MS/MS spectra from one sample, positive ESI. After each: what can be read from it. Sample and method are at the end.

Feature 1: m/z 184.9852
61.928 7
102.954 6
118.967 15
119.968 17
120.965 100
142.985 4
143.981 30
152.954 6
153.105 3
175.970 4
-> Reads as inorganic or metal-containing ion. Eluted at 663 s.

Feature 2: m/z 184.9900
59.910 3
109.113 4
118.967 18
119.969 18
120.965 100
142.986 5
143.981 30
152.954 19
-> Reads as inorganic or metal-containing ion. Eluted at 673 s.

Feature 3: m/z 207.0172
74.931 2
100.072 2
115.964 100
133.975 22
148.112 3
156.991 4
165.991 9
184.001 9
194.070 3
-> Reads as inorganic or metal-containing ion. Eluted at 689 s.

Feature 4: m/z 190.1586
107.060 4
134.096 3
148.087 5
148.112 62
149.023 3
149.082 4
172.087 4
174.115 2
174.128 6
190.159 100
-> Best ion formula, uncertain: C13H20N+. Eluted at 704 s.
Peak formulas, by exact mass: 190.159 = C13H20N+ (precursor) | 174.128 = C12H16N+ loss of CH4 | 148.112 = C10H14N+ loss of C3H6 | 134.096 = C9H12N+ loss of C4H8

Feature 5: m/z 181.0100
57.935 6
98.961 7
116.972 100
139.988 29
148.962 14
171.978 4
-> Reads as inorganic or metal-containing ion. Eluted at 677 s.

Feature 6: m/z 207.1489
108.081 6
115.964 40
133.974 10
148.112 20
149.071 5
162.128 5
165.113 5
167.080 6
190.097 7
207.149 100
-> Best ion formula, uncertain: C12H19N2O+. This scan alone may not settle the call. Eluted at 703 s.

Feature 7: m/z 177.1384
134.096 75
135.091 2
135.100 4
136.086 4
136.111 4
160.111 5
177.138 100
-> C11H17N2+; most likely C11H16N2 as [M+H]+. No structure assigned. Eluted at 704 s.
Possible structures for C11H16N2 [M+H]+ (probability): 1-(3-Methylphenyl)piperazine, Cc1cccc(N2CCNCC2)c1 0.20 | 1-(4-methylphenyl)piperazine, Cc1ccc(N2CCNCC2)cc1 0.05 | Ortho-Methylphenylpiperazine, Cc1ccccc1N1CCNCC1 0.03 | 1-methyl-3-phenylpiperazine, CN1CCNC(c2ccccc2)C1 0.03 | other 0.69
Peak formulas, by exact mass: 177.138 = C11H17N2+ (precursor) | 160.111 = C11H14N+ loss of NH3 | 136.111 = C9H14N+ loss of C2H3N | 134.096 = C9H12N+ loss of C2H5N

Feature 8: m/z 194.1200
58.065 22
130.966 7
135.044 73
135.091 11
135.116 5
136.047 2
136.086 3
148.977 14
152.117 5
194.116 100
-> Small ions: 58.065 C3H8N+. Eluted at 705 s.

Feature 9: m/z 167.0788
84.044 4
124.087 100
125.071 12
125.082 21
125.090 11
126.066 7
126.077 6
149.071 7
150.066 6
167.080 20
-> Small ions: 126.066 C5H8N3O+, 125.082 C5H9N4+, 125.071 C6H9N2O+. Eluted at 703 s.

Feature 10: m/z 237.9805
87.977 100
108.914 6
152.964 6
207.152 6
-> Reads as inorganic or metal-containing ion. Eluted at 675 s.

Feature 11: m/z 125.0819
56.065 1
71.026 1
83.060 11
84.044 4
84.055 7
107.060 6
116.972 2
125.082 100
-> Small ions: 84.055 C3H6N3+, 84.044 C4H6NO+, 83.060 C4H7N2+. Commonly read as 84.044 (glutamate or glutamine fragment), though other structures fit. Eluted at 696 s.

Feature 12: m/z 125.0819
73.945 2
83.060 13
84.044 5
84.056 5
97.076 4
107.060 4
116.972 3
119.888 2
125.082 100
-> Best ion formula, uncertain: C5H9N4+. Eluted at 674 s.

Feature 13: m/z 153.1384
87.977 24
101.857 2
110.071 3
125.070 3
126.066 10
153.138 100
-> Best ion formula, uncertain: C9H17N2+. This scan alone may not settle the call. Eluted at 701 s.

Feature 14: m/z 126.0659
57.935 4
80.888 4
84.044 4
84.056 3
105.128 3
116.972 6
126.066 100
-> C5H8N3O+; most likely C5H7N3O as [M+H]+. No structure assigned. Eluted at 670 s.

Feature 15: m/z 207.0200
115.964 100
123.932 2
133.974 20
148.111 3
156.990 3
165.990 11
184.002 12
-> Reads as inorganic or metal-containing ion. This scan alone may not settle the call. Eluted at 699 s.

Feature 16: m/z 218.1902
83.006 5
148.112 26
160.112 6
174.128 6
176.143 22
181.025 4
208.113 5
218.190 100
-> C15H24N+; most likely C15H23N as [M+H]+. No structure assigned. Eluted at 702 s.
Possible structures for C15H23N [M+H]+ (probability): 3,5,5,8,8-pentamethyl-6,7-dihydronaphthalen-2-amine, Cc1cc2c(cc1N)C(C)(C)CCC2(C)C 0.39 | Myrmicarin 217, CCCc1c(CC)c2n3c1CCC3CCC2 0.11 | CCCCC1Cc2c(ccnc2C)C1(C)C (in silico) 0.04 | other 0.46
Peak formulas, by exact mass: 218.190 = C15H24N+ (precursor) | 176.143 = C12H18N+ loss of C3H6 | 174.128 = C12H16N+ loss of C3H8 | 160.112 = C11H14N+ loss of C4H10 | 148.112 = C10H14N+ loss of C5H10

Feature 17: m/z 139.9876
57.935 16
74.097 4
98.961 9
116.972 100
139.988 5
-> Reads as inorganic or metal-containing ion. Eluted at 660 s.

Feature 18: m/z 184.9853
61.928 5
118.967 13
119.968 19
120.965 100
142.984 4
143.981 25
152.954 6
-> Reads as inorganic or metal-containing ion. Eluted at 684 s.

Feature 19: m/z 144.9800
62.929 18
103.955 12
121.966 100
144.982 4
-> Reads as inorganic or metal-containing ion. This scan alone may not settle the call. Eluted at 702 s.

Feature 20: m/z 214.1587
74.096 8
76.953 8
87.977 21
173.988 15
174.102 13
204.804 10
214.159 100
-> Reads as inorganic or metal-containing ion. This scan alone may not settle the call. Eluted at 704 s.

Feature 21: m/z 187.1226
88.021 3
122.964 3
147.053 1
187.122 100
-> Best ion formula, uncertain: C12H15N2+. This scan alone may not settle the call. Eluted at 703 s.

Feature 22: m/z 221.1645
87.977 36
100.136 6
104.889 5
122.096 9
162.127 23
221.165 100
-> C13H21N2O+; most likely C13H20N2O as [M+H]+. No structure assigned. Eluted at 701 s.

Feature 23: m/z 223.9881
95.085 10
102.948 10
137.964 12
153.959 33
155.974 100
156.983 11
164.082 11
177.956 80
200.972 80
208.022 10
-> Reads as inorganic or metal-containing ion. Eluted at 706 s.

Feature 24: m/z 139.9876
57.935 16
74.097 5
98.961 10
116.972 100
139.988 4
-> Reads as inorganic or metal-containing ion. Eluted at 691 s.

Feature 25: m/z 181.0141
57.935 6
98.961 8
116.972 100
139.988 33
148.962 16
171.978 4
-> Reads as inorganic or metal-containing ion. Eluted at 688 s.

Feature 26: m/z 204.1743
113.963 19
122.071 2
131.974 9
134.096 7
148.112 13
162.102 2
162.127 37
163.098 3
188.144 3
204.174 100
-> Best ion formula, uncertain: C14H22N+. Eluted at 703 s.
Peak formulas, by exact mass: 204.174 = C14H22N+ (precursor) | 188.144 = C13H18N+ loss of CH4 | 162.127 = C11H16N+ loss of C3H6 | 148.112 = C10H14N+ loss of C4H8 | 134.096 = C9H12N+ loss of C5H10

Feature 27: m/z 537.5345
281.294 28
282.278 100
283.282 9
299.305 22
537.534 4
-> [M+H]+ of C34H68N2O2; a weak lead is N-[2-(hexadecanoylamino)ethyl]hexadecanamide, CCCCCCCCCCCCCCCC(=O)NCCNC(=O)CCCCCCCCCCCCCCC or something close to it. Eluted at 692 s.
Possible structures for C34H68N2O2 [M+H]+ (probability): N-[2-(hexadecanoylamino)ethyl]hexadecanamide, CCCCCCCCCCCCCCCC(=O)NCCNC(=O)CCCCCCCCCCCCCCC 0.68 | other 0.32
Peak formulas, by exact mass: 537.534 = C34H69N2O2+ (precursor) | 299.305 = C18H39N2O+ | 282.278 = C18H36NO+ | 281.294 = C18H37N2+

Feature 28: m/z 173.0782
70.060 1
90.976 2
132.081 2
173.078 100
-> Reads as inorganic or metal-containing ion. This scan alone may not settle the call. Eluted at 700 s.

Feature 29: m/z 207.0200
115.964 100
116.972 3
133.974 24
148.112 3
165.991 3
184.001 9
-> Reads as inorganic or metal-containing ion. This scan alone may not settle the call. Eluted at 677 s.

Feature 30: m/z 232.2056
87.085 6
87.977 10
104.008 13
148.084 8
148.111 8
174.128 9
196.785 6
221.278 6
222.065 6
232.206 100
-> Composition C16H26N+; not identified further. This scan alone may not settle the call. Eluted at 701 s.

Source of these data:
Source: Rattus norvegicus
Acquired on: Q Exactive
Study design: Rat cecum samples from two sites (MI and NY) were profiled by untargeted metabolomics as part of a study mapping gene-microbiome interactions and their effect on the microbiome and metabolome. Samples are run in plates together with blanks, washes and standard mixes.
Sample metadata: setting: site MI; material: cecum; extract: 50% MeOH; method: C18 reverse phase, positive mode, Q Exactive
Project: CMI - SEED - Cecum Metabolomics
Keywords: rat, cecum, SEED, CMI
